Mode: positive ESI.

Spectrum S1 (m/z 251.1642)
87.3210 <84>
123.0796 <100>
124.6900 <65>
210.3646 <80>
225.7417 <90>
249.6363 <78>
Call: Composition C15H23O3+; not identified further. This scan alone may not settle the call. Much of the strong signal is not assigned to this ion. The spectrum may be mixed. RT 110 s. Energy setting: 30.

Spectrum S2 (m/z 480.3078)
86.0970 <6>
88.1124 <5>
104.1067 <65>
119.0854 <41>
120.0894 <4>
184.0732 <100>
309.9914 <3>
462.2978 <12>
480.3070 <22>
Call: C23H47NO7P+; most likely C23H46NO7P as [M+H]+. No structure assigned. Likely class: Glycerophospholipids. (p = 0.96) The spectrum may be mixed. RT 110 s. Energy setting: 30.
Peaks:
- 480.3070: C23H47NO7P+ (precursor)
- 462.2978: C23H45NO6P+
- 184.0732: C5H15NO4P+
- 119.0854: C9H11+
- 104.1067: C5H14NO+
- 88.1124: C5H14N+
- 86.0970: C5H12N+

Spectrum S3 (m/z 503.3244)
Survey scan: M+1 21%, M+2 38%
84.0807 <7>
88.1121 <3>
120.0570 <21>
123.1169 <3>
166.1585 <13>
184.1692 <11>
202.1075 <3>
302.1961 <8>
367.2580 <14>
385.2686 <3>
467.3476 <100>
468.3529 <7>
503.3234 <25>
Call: Precursor loses HCl to 467.3476. Small ions: 166.1585 C11H20N+, 84.0807 C5H10N+. Formula candidates: C26H48ClN2O5+ 0.10. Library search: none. RT 111 s. Energy setting: 30.

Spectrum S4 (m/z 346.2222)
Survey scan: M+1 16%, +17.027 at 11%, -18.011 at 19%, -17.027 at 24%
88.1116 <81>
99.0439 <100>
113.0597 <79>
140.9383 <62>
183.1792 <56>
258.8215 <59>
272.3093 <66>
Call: Best ion formula, uncertain: C17H32NO6+. (p = 0.74). RT 111 s. Energy setting: 30.
Peaks:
- 113.0597: C6H9O2+
- 99.0439: C5H7O2+
- 88.1116: C5H14N+

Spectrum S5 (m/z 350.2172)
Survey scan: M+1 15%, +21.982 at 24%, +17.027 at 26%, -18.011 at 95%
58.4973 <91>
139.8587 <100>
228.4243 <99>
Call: Composition C16H32NO7+; not identified further. This scan alone may not settle the call. Much of the strong signal is not assigned to this ion. RT 111 s. Energy setting: 30.

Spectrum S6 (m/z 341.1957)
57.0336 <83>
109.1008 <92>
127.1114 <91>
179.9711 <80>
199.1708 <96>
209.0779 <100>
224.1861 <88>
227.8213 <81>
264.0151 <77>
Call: Best ion formula, uncertain: C18H29O6+. This scan alone may not settle the call. The spectrum may be mixed. RT 111 s. Energy setting: 30.

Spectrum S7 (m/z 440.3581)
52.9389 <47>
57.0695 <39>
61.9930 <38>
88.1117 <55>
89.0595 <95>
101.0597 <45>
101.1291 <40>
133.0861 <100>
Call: Composition C22H50NO7+; not identified further. Likely class: Organooxygen compounds. This scan alone may not settle the call. (p = 0.97) The spectrum may be mixed. RT 111 s. Energy setting: 30.
Peaks:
- 133.0861: C6H13O3+
- 101.0597: C5H9O2+
- 89.0595: C4H9O2+
- 57.0695: C4H9+

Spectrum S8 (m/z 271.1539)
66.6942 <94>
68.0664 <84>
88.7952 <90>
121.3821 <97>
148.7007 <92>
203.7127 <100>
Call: Best ion formula, uncertain: C14H23O5+. Another ion of the same compound would help confirm this. Much of the strong signal is not assigned to this ion. The spectrum may be mixed. RT 112 s. Energy setting: 30.

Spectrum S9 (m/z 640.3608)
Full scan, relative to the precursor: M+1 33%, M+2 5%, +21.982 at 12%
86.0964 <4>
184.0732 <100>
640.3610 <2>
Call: Best ion formula, uncertain: C33H55NO9P+. RT 112 s. Energy setting: 30.
Peaks:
- 640.3610: C33H55NO9P+ (precursor)
- 184.0732: C5H15NO4P+

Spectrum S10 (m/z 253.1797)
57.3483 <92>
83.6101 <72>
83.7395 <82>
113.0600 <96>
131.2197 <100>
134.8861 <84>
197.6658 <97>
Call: Composition C15H25O3+; not identified further. This scan alone may not settle the call. Much of the strong signal is not assigned to this ion. The spectrum may be mixed. RT 113 s. Energy setting: 30.

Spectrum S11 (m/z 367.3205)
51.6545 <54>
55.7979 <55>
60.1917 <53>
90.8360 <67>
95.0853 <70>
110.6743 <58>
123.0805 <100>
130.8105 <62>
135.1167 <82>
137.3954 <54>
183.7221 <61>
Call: Composition C23H43O3+; not identified further. Much of the strong signal is not assigned to this ion. The spectrum may be mixed. RT 113 s. Energy setting: 30.

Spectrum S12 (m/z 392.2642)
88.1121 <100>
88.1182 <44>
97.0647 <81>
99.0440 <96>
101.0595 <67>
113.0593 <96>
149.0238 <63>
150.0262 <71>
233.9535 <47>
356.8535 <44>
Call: Best ion formula, uncertain: C19H38NO7+. (p = 0.51) The spectrum may be mixed. RT 113 s. Energy setting: 30.
Peaks:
- 149.0238: C8H5O3+
- 113.0593: C6H9O2+
- 101.0595: C5H9O2+
- 99.0440: C5H7O2+
- 97.0647: C6H9O+
- 88.1121: C5H14N+

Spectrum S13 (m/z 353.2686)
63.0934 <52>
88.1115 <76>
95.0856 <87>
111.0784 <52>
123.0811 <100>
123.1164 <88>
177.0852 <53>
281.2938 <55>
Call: Best ion formula, uncertain: C21H37O4+. This scan alone may not settle the call. Much of the strong signal is not assigned to this ion. The spectrum may be mixed. RT 113 s. Energy setting: 30.

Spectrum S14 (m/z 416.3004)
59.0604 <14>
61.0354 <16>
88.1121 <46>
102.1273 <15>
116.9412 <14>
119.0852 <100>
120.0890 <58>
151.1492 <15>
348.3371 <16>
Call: Small ions: 119.0852 C9H11+, 102.1273 C6H16N+, 88.1121 C5H14N+, 59.0604 C2H7N2+. Formula: undetermined. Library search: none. The spectrum may be mixed. RT 113 s. Energy setting: 30.

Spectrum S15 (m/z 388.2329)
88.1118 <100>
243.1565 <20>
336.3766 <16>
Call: Best ion formula, uncertain: C19H34NO7+. Another ion of the same compound would help confirm this. (p = 0.77) The spectrum may be mixed. RT 113 s. Energy setting: 30.
Peaks:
- 88.1118: C5H14N+

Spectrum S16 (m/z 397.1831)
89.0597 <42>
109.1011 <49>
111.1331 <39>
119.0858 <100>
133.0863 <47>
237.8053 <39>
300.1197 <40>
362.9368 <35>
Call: Best ion formula, uncertain: C18H30NaO8+. Another ion of the same compound would help confirm this. (p = 0.79) The spectrum may be mixed. RT 113 s. Energy setting: 30.
Peaks:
- 300.1197: C14H20O7+•
- 133.0863: C6H13O3+
- 119.0858: C9H11+
- 109.1011: C8H13+
- 89.0597: C4H9O2+

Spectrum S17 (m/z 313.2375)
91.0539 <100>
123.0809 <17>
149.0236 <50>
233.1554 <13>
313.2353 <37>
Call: Best ion formula, uncertain: C18H33O4+. (p = 0.63) The spectrum may be mixed. RT 113 s. Energy setting: 30.
Peaks:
- 313.2353: C18H33O4+ (precursor)
- 123.0809: C8H11O+
- 91.0539: C7H7+

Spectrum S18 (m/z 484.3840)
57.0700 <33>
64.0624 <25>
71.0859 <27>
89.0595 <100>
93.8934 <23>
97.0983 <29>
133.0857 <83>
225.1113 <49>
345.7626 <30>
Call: Best ion formula, uncertain: C24H54NO8+. (p = 0.69) The spectrum may be mixed. RT 113 s. Energy setting: 30.
Chance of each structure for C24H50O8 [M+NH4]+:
- 0.43 CCCCCCCCCCOCCOCCOCCOCCOCCOCCOCCO
- 0.57 not listed
Peaks:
- 225.1113: C12H17O4+
- 133.0857: C6H13O3+
- 89.0595: C4H9O2+
- 71.0859: C5H11+
- 57.0700: C4H9+

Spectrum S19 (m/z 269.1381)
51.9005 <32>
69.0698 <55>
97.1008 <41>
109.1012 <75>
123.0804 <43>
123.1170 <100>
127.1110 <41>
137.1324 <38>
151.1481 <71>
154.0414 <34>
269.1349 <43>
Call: Best ion formula, uncertain: C14H21O5+. Another ion of the same compound would help confirm this. (p = 0.79) The spectrum may be mixed. RT 113 s. Energy setting: 30.
Peaks:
- 269.1349: C14H21O5+ (precursor)
- 154.0414: C11H6O+•
- 151.1481: C11H19+
- 137.1324: C10H17+
- 127.1110: C8H15O+
- 123.1170: C9H15+
- 123.0804: C8H11O+
- 109.1012: C8H13+
- 97.1008: C7H13+
- 69.0698: C5H9+

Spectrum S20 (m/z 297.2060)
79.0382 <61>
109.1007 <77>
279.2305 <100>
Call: Best ion formula, uncertain: C17H29O4+. This scan alone may not settle the call. (p = 0.89) The spectrum may be mixed. RT 113 s. Energy setting: 30.
Peaks:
- 109.1007: C8H13+
- 79.0382: C2H7O3+

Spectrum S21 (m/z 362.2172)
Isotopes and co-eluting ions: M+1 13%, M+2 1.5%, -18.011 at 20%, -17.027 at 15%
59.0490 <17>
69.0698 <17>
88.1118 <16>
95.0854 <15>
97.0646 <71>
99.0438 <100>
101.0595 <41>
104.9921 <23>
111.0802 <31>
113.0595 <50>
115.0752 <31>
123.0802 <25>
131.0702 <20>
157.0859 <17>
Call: C17H32NO7+; most likely C17H28O7 as [M+NH4]+. No structure assigned. (p = 0.75). RT 114 s. Energy setting: 30.
Peaks:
- 157.0859: C8H13O3+
- 131.0702: C6H11O3+
- 123.0802: C8H11O+
- 115.0752: C6H11O2+
- 113.0595: C6H9O2+
- 111.0802: C7H11O+
- 101.0595: C5H9O2+
- 99.0438: C5H7O2+
- 97.0646: C6H9O+
- 95.0854: C7H11+
- 69.0698: C5H9+
- 59.0490: C3H7O+

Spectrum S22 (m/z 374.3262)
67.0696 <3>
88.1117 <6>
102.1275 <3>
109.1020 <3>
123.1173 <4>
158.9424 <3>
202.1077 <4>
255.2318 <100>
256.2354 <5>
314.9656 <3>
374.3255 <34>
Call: Tentatively bis(2-hydroxyethyl)-methyl-(2-tetradecanoyloxyethyl)azanium, CCCCCCCCCCCCCC(=O)OCC[N+](C)(CCO)CCO or a related isomer (C21H44NO4, [M]+). (p = 0.58) The spectrum may be mixed. RT 114 s. Energy setting: 30.
Chance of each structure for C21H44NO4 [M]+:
- 0.58 bis(2-hydroxyethyl)-methyl-(2-tetradecanoyloxyethyl)azanium, CCCCCCCCCCCCCC(=O)OCC[N+](C)(CCO)CCO
- 0.42 not listed
Peaks:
- 374.3255: C21H44NO4+ (precursor)
- 255.2318: C16H31O2+
- 88.1117: C5H14N+

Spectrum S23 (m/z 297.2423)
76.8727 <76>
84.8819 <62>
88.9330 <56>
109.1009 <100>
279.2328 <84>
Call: C18H33O3+; most likely C18H32O3 as [M+H]+. No structure assigned. Much of the strong signal is not assigned to this ion. The spectrum may be mixed. RT 114 s. Energy setting: 30.

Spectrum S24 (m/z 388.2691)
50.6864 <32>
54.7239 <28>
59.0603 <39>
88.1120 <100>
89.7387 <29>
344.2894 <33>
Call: Best ion formula, uncertain: C20H38NO6+. This scan alone may not settle the call. Much of the strong signal is not assigned to this ion. The spectrum may be mixed. RT 114 s. Energy setting: 30.

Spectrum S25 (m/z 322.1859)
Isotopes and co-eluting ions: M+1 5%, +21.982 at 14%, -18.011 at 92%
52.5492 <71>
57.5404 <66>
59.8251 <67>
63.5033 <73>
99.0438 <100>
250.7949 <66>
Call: Best ion formula, uncertain: C14H28NO7+. Another ion of the same compound would help confirm this. Much of the strong signal is not assigned to this ion. RT 114 s. Energy setting: 30.

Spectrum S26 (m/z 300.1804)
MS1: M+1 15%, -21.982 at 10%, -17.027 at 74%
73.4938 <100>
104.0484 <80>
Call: Best ion formula, uncertain: C15H26NO5+. This scan alone may not settle the call. Much of the strong signal is not assigned to this ion. RT 114 s. Energy setting: 30.

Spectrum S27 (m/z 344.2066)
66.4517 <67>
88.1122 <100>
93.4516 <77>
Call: Best ion formula, uncertain: C17H30NO6+. Another ion of the same compound would help confirm this. Much of the strong signal is not assigned to this ion. The spectrum may be mixed. RT 114 s. Energy setting: 30.

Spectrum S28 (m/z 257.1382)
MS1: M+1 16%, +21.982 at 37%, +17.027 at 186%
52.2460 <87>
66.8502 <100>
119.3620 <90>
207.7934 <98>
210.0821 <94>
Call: Best ion formula, uncertain: C13H21O5+. Another ion of the same compound would help confirm this. Much of the strong signal is not assigned to this ion. RT 114 s. Energy setting: 30.

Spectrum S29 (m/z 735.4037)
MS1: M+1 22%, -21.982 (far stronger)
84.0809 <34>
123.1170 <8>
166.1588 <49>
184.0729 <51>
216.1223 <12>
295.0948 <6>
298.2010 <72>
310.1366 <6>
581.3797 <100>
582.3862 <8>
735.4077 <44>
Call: Small ions: 166.1588 C11H20N+, 123.1170 C9H15+, 84.0809 C5H10N+. Possible markers: 84.0809 (lysine or pipecolate immonium). Formula: undetermined. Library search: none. RT 115 s. Energy setting: 30.

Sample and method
Organism: Caenorhabditis elegans
Instrument: Thermo Orbitrap ID-X Tribrid
Genotype: osm-8(dr170) mutant
Time: day 1 adult
Medium: NGM plates with OP50, 51 mM NaCl
Material: whole worms (day 1 adults)
Method: positive mode lipidomics, C18
This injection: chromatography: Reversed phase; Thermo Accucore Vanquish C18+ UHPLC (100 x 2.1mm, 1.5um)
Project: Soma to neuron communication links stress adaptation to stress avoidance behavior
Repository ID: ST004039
